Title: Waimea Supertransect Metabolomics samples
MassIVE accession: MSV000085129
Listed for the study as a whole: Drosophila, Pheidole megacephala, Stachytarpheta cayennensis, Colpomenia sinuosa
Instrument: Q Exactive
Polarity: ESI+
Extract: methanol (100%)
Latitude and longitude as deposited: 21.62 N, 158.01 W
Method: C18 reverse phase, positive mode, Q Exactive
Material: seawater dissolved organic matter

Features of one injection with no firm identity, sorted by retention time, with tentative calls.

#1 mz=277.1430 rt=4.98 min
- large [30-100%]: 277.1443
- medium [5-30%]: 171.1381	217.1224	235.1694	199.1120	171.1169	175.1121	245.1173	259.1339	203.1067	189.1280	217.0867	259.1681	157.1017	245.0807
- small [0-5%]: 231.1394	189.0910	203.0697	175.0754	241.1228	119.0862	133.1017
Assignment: The ion is C16H21O4+. (p = 1.00).
Peak assignments: 277.1443 C16H21O4+ precursor; 259.1339 C16H19O3+; 245.1173 C15H17O3+; 241.1228 C16H17O2+; 231.1394 C15H19O2+; 217.1224 C14H17O2+; 217.0867 C13H13O3+; 203.1067 C13H15O2+; 199.1120 C14H15O+; 189.1280 C13H17O+; 189.0910 C12H13O2+; 175.1121 C12H15O+; 175.0754 C11H11O2+; 171.1169 C13H15+; 157.1017 C12H13+; 133.1017 C10H13+; 119.0862 C9H11+

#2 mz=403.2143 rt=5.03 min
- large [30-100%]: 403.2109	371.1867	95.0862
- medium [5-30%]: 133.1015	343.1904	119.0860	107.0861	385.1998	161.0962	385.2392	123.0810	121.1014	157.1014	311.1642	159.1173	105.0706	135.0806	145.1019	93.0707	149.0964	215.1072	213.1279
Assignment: The ion is C23H31O6+. A better scan would help confirm this. (p = 0.92).
Peak assignments: 403.2109 C23H31O6+ precursor; 371.1867 C22H27O5+; 343.1904 C21H27O4+; 311.1642 C20H23O3+; 215.1072 C14H15O2+; 213.1279 C15H17O+; 161.0962 C11H13O+; 159.1173 C12H15+; 157.1014 C12H13+; 149.0964 C10H13O+; 145.1019 C11H13+; 135.0806 C9H11O+; 133.1015 C10H13+; 123.0810 C8H11O+; 121.1014 C9H13+; 119.0860 C9H11+; 107.0861 C8H11+; 105.0706 C8H9+; 95.0862 C7H11+; 93.0707 C7H9+

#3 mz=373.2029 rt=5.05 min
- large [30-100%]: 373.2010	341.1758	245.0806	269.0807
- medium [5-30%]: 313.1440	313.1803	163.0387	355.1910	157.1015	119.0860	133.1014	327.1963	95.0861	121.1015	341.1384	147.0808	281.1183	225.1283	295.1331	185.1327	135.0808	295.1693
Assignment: Ion formula probably C22H29O5+. (p = 0.69).
Chance of each structure for C22H28O5 [M+H]+: meprednisone, CC1CC2C3CCC4=CC(=O)C=CC4(C)C3C(=O)CC2(C)C1(O)C(=O)CO, p=0.34; not listed, p=0.66
Peak assignments: 373.2010 C22H29O5+ precursor; 355.1910 C22H27O4+; 341.1758 C21H25O4+; 327.1963 C21H27O3+; 313.1803 C20H25O3+; 313.1440 C19H21O4+; 295.1693 C20H23O2+; 295.1331 C19H19O3+; 245.0806 C14H13O4+; 225.1283 C16H17O+; 185.1327 C14H17+; 163.0387 C9H7O3+; 157.1015 C12H13+; 147.0808 C10H11O+; 135.0808 C9H11O+; 133.1014 C10H13+; 121.1015 C9H13+; 119.0860 C9H11+; 95.0861 C7H11+

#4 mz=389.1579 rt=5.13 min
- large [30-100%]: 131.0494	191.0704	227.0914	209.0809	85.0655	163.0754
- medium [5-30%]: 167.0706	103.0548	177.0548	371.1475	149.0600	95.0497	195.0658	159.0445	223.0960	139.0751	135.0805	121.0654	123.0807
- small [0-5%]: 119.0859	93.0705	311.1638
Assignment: Losses from the precursor: H2O to 371.1475. Fragments with one fitting formula: 121.0654 C8H9O+, 103.0548 C8H7+, 95.0497 C6H7O+, 85.0655 C5H9O+. Tentative formulas, best first: C21H25O7+ (score 0.44, explains 96%); C19H26NaO7+ (score 0.40, explains 100%); C16H25N2O9+ (score 0.10, explains 100%).

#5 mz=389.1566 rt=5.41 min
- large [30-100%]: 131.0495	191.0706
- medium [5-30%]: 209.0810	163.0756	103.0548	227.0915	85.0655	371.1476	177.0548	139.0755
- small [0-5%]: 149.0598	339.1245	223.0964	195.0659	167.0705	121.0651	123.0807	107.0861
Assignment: Tentative formulas, best first: C16H25N2O9+ (score 0.59, explains 96%); C19H26NaO7+ (score 0.13, explains 96%). If right, neutral C16H24N2O9, [M+H]+. Assuming C16H25N2O9+: peaks explained: 371.1476 C16H23N2O8+, 227.0915 C11H15O5+, 209.0810 C11H13O4+, 191.0706 C11H11O3+, 177.0548 C10H9O3+, 163.0756 C10H11O2+, 149.0598 C9H9O2+, 139.0755 C8H11O2+, 131.0495 C9H7O+, 103.0548 C8H7+, 85.0655 C5H9O+.

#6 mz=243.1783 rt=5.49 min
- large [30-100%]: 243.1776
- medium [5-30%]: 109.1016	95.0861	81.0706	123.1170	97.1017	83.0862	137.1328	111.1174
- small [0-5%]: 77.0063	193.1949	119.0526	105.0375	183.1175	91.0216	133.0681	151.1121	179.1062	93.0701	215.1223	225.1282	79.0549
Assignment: Likely formula C14H26OS ([M+H]+, ion C14H27OS+). (p = 0.77).
Peak assignments: 243.1776 C14H27OS+ precursor; 193.1949 C14H25+; 151.1121 C10H15O+; 137.1328 C10H17+; 133.0681 C6H13OS+; 123.1170 C9H15+; 119.0526 C5H11OS+; 111.1174 C8H15+; 109.1016 C8H13+; 105.0375 C4H9OS+; 97.1017 C7H13+; 95.0861 C7H11+; 93.0701 C7H9+; 91.0216 C3H7OS+; 83.0862 C6H11+; 81.0706 C6H9+; 79.0549 C6H7+; 77.0063 C2H5OS+

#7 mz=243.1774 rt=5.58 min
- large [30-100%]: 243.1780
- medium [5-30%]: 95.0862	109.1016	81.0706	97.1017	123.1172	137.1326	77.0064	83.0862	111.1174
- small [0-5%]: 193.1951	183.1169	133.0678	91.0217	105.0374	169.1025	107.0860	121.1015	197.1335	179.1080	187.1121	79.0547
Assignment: Likely formula C14H26OS ([M+H]+, ion C14H27OS+). (p = 0.78).
Peak assignments: 243.1780 C14H27OS+ precursor; 193.1951 C14H25+; 137.1326 C10H17+; 133.0678 C6H13OS+; 123.1172 C9H15+; 121.1015 C9H13+; 111.1174 C8H15+; 109.1016 C8H13+; 107.0860 C8H11+; 105.0374 C4H9OS+; 97.1017 C7H13+; 95.0862 C7H11+; 91.0217 C3H7OS+; 83.0862 C6H11+; 81.0706 C6H9+; 79.0547 C6H7+; 77.0064 C2H5OS+

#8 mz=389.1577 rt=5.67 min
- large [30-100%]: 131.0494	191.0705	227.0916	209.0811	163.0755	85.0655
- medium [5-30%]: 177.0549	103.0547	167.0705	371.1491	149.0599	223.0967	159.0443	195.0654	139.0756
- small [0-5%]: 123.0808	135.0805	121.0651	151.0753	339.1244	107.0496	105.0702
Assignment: Losses from the precursor: H2O to 371.1491. Tentative formulas, best first: C21H25O7+ (score 0.51, explains 100%). Assuming C21H25O7+: fragment formulas: 371.1491 C21H23O6+, 227.0916 C11H15O5+, 223.0967 C12H15O4+, 209.0811 C11H13O4+, 195.0654 C10H11O4+, 191.0705 C11H11O3+, 177.0549 C10H9O3+, 167.0705 C9H11O3+, 163.0755 C10H11O2+, 159.0443 C10H7O2+, 149.0599 C9H9O2+, 139.0756 C8H11O2+, 131.0494 C9H7O+, 103.0547 C8H7+, 85.0655 C5H9O+.

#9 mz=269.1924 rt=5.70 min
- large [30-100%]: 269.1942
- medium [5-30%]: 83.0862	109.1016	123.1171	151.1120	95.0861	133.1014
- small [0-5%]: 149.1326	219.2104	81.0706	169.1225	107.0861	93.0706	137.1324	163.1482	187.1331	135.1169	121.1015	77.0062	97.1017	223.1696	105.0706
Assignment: Fragments with one fitting formula: 163.1482 C12H19+, 149.1326 C11H17+, 137.1324 C10H17+, 135.1169 C10H15+, 123.1171 C9H15+, 121.1015 C9H13+, 109.1016 C8H13+, 107.0861 C8H11+, 105.0706 C8H9+, 97.1017 C7H13+, 95.0861 C7H11+, 93.0706 C7H9+, 83.0862 C6H11+, 81.0706 C6H9+. Tentative formulas, best first: C16H29OS+ (score 0.10, explains 88%).

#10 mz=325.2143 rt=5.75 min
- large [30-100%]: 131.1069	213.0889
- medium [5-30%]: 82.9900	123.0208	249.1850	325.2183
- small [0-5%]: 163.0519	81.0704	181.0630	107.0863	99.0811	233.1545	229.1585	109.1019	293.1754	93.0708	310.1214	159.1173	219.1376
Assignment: Ion formula probably C15H34O5P+. (p = 0.78).
Peak assignments: 325.2183 C15H34O5P+ precursor; 213.0889 C7H18O5P+; 163.0519 C6H12O3P+; 131.1069 C7H15O2+; 123.0208 C3H8O3P+; 82.9900 H4O3P+

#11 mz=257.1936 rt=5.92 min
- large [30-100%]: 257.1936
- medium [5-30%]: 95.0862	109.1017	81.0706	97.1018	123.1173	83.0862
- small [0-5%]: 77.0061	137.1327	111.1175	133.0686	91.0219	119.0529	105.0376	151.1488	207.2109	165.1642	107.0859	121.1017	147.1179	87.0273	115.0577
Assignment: Likely formula C15H28OS ([M+H]+, ion C15H29OS+). (p = 0.89).
Peak assignments: 257.1936 C15H29OS+ precursor; 207.2109 C15H27+; 165.1642 C12H21+; 151.1488 C11H19+; 137.1327 C10H17+; 133.0686 C6H13OS+; 123.1173 C9H15+; 121.1017 C9H13+; 119.0529 C5H11OS+; 115.0577 C6H11S+; 111.1175 C8H15+; 109.1017 C8H13+; 107.0859 C8H11+; 105.0376 C4H9OS+; 97.1018 C7H13+; 95.0862 C7H11+; 91.0219 C3H7OS+; 87.0273 C4H7S+; 83.0862 C6H11+; 81.0706 C6H9+; 77.0061 C2H5OS+

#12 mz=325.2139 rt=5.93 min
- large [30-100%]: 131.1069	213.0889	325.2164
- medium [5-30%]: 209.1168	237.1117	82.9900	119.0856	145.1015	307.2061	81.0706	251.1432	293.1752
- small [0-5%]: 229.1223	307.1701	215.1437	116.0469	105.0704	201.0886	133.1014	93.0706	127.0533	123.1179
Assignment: Ion formula probably C22H29O2+.

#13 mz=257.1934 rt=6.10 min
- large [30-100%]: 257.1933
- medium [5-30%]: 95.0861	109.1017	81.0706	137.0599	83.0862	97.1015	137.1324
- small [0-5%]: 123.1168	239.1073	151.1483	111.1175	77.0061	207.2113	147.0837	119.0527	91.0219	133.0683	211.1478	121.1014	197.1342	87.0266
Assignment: Likely formula C15H28OS ([M+H]+, ion C15H29OS+). (p = 0.87).
Peak assignments: 257.1933 C15H29OS+ precursor; 207.2113 C15H27+; 151.1483 C11H19+; 147.0837 C7H15OS+; 137.1324 C10H17+; 133.0683 C6H13OS+; 123.1168 C9H15+; 121.1014 C9H13+; 119.0527 C5H11OS+; 111.1175 C8H15+; 109.1017 C8H13+; 97.1015 C7H13+; 95.0861 C7H11+; 91.0219 C3H7OS+; 87.0266 C4H7S+; 83.0862 C6H11+; 81.0706 C6H9+; 77.0061 C2H5OS+

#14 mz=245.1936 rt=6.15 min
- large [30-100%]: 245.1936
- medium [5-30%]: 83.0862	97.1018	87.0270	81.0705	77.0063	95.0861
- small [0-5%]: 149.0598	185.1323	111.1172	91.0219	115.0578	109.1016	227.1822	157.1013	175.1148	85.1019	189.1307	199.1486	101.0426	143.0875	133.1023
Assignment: Likely formula C14H28OS ([M+H]+, ion C14H29OS+). (p = 0.87).
Peak assignments: 245.1936 C14H29OS+ precursor; 189.1307 C10H21OS+; 175.1148 C9H19OS+; 115.0578 C6H11S+; 111.1172 C8H15+; 109.1016 C8H13+; 101.0426 C5H9S+; 97.1018 C7H13+; 95.0861 C7H11+; 91.0219 C3H7OS+; 87.0270 C4H7S+; 85.1019 C6H13+; 83.0862 C6H11+; 81.0705 C6H9+; 77.0063 C2H5OS+

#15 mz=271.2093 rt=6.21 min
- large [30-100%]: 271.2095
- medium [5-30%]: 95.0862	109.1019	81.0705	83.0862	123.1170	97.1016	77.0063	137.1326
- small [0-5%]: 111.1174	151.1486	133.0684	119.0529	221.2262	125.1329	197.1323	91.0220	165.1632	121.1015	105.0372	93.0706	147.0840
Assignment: Likely formula C16H30OS ([M+H]+, ion C16H31OS+). (p = 0.87).
Peak assignments: 271.2095 C16H31OS+ precursor; 221.2262 C16H29+; 151.1486 C11H19+; 147.0840 C7H15OS+; 137.1326 C10H17+; 133.0684 C6H13OS+; 125.1329 C9H17+; 123.1170 C9H15+; 121.1015 C9H13+; 119.0529 C5H11OS+; 111.1174 C8H15+; 109.1019 C8H13+; 105.0372 C4H9OS+; 97.1016 C7H13+; 95.0862 C7H11+; 93.0706 C7H9+; 91.0220 C3H7OS+; 83.0862 C6H11+; 81.0705 C6H9+; 77.0063 C2H5OS+
